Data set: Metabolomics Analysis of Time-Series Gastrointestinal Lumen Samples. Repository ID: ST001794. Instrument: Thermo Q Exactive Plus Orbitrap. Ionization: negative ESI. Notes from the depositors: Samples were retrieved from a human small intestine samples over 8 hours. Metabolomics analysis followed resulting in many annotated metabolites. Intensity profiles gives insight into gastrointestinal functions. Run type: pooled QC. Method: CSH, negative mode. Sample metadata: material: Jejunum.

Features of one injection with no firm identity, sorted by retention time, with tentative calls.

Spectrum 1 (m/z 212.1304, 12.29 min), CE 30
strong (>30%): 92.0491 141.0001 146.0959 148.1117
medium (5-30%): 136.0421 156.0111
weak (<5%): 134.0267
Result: No confident formula. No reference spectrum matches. The spectrum may be mixed.

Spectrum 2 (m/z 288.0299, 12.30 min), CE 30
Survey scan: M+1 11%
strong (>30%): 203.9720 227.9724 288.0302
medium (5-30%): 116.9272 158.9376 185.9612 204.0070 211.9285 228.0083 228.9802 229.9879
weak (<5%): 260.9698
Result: Reads as inorganic or metal-containing ion.

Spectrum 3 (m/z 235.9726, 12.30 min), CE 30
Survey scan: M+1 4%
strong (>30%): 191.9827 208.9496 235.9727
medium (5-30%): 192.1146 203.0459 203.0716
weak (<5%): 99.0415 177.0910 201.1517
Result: Reads as inorganic or metal-containing ion.

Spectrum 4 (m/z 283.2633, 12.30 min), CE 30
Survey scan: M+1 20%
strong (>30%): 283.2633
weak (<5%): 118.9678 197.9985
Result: Best ion formula, uncertain: C18H35O2-.

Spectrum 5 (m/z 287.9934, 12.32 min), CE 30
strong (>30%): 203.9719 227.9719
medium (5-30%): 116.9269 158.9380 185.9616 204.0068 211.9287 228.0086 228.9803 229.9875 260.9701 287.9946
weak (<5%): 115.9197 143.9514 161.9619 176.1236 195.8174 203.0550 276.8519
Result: Reads as inorganic or metal-containing ion. The spectrum may be mixed.

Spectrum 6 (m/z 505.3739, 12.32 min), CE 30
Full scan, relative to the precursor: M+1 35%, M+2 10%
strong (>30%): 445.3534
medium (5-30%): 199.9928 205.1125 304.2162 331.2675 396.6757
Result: Precursor loses C2H4O2 to 445.3534. Best ion formula, uncertain: C27H53O8-. A better scan would help confirm this.

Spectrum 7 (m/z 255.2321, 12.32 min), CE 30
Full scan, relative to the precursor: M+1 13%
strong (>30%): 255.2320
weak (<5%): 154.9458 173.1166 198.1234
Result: Ion formula C16H31O2-; adduct and structure open.

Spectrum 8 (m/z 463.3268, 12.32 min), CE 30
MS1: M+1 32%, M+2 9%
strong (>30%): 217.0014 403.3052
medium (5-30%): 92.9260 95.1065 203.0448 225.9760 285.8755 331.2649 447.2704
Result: Precursor loses C2H4O2 to 403.3052. Best ion formula, uncertain: C24H47O8-. A better scan would help confirm this. Much of the strong signal is not assigned to this ion.

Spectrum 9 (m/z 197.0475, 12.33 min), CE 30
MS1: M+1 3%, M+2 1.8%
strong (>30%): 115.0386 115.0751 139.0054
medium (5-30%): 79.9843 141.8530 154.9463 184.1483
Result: Candidate ion formulas, none certain: C6H13O5S- 0.55. The first would be C6H14O5S as [M-H]-. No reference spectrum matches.

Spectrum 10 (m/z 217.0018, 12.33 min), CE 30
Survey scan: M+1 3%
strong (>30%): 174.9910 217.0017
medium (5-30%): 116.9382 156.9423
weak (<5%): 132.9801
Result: Precursor loses C2H2O to 174.9910. Candidate ion formulas, none certain: C6H6N2O5P- 0.14. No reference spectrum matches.

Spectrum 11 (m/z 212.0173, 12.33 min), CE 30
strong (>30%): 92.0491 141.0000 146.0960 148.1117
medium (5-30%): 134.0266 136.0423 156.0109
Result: No confident formula. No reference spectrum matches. The spectrum may be mixed.

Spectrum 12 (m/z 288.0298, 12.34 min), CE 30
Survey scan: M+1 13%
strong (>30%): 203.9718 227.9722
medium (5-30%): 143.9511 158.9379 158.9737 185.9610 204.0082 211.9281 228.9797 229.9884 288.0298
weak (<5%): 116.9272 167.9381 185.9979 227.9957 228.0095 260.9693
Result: Reads as inorganic or metal-containing ion.

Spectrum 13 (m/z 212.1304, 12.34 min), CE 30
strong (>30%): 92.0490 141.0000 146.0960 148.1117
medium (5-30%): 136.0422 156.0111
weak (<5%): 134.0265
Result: No confident formula. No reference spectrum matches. The spectrum may be mixed.

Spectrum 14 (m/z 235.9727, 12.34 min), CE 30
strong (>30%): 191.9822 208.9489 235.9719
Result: Reads as inorganic or metal-containing ion.

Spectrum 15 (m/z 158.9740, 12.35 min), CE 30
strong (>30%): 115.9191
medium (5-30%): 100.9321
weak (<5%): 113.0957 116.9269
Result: Reads as inorganic or metal-containing ion.

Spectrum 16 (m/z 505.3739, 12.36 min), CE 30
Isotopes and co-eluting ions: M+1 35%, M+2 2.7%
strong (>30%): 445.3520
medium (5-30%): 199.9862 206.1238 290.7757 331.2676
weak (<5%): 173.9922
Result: Precursor loses C2H4O2 to 445.3520. Ion formula C27H53O8-; adduct and structure open. A better scan would help confirm this.
